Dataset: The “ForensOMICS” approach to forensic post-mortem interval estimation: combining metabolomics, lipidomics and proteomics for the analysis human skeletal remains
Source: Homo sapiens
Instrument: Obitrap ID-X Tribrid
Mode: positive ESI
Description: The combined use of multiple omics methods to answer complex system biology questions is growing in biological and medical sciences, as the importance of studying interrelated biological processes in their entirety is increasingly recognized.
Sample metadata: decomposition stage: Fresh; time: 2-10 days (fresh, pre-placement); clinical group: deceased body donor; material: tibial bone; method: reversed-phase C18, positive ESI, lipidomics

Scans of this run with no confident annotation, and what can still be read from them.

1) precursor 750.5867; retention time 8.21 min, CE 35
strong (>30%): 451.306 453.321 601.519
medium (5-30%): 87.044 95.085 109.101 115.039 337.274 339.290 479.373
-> Ion formula probably C44H80NO8+.
Annotated peaks: 601.519: C39H69O4+; 479.373: C29H51O5+; 453.321: C26H45O6+; 451.306: C26H43O6+; 339.290: C21H39O3+; 337.274: C21H37O3+; 115.039: C5H7O3+; 109.101: C8H13+; 95.085: C7H11+; 87.044: C4H7O2+

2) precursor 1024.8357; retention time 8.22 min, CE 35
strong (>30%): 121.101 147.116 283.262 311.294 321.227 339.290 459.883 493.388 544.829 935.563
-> Ion formula probably C67H110NO6+.
Annotated peaks: 493.388: C30H53O5+; 339.290: C21H39O3+; 321.227: C16H33O6+; 311.294: C20H39O2+; 283.262: C18H35O2+; 147.116: C11H15+; 121.101: C9H13+

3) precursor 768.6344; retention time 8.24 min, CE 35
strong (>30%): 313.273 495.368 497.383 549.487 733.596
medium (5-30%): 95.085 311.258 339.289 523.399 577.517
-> Ion formula probably C45H86NO8+.
Annotated peaks: 733.596: C45H81O7+; 577.517: C37H69O4+; 549.487: C35H65O4+; 523.399: C31H55O6+; 497.383: C29H53O6+; 495.368: C29H51O6+; 339.289: C21H39O3+; 313.273: C19H37O3+; 311.258: C19H35O3+; 95.085: C7H11+

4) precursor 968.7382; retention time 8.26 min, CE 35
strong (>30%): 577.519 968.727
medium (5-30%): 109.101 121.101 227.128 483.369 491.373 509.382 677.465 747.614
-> Small ions: 121.101 C9H13+, 109.101 C8H13+. No confident formula. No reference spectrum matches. The spectrum may be mixed.

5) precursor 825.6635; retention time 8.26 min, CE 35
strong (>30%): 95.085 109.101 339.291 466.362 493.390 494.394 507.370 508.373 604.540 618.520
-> Ion formula probably C48H90NO9+. Class: Glycerolipids. What was isolated is the M+1 isotope of that ion. (p = 0.90) The spectrum may be mixed.

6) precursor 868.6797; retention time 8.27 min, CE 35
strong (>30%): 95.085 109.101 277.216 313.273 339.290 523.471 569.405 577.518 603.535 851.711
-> Ion formula probably C50H95NO8P+. This spectrum alone may not be enough to confirm it. (p = 0.66) The spectrum may be mixed.
Annotated peaks: 603.535: C39H71O4+; 577.518: C37H69O4+; 523.471: C33H63O4+; 339.290: C21H39O3+; 313.273: C19H37O3+; 277.216: C18H29O2+; 109.101: C8H13+; 95.085: C7H11+

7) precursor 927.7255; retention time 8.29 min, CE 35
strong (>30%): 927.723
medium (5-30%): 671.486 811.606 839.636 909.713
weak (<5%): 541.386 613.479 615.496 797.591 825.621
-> Ion C55H100NaO9+, likely [M+Na]+ of C55H100O9; structure open. (p = 0.76).
Annotated peaks: 927.723: C55H100NaO9+ (precursor); 909.713: C55H98NaO8+; 839.636: C50H88NaO8+; 825.621: C49H86NaO8+; 811.606: C48H84NaO8+; 797.591: C47H82NaO8+; 671.486: C39H68NaO7+; 541.386: C32H54NaO5+

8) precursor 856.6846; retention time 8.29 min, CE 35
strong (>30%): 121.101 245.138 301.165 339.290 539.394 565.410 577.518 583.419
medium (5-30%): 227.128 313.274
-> Ion formula probably C49H94NO10+. (p = 0.62).
Annotated peaks: 583.419: C33H59O8+; 577.518: C37H69O4+; 539.394: C31H55O7+; 339.290: C21H39O3+; 313.274: C19H37O3+; 301.165: C15H25O6+; 245.138: C12H21O5+; 227.128: C12H19O4+; 121.101: C9H13+
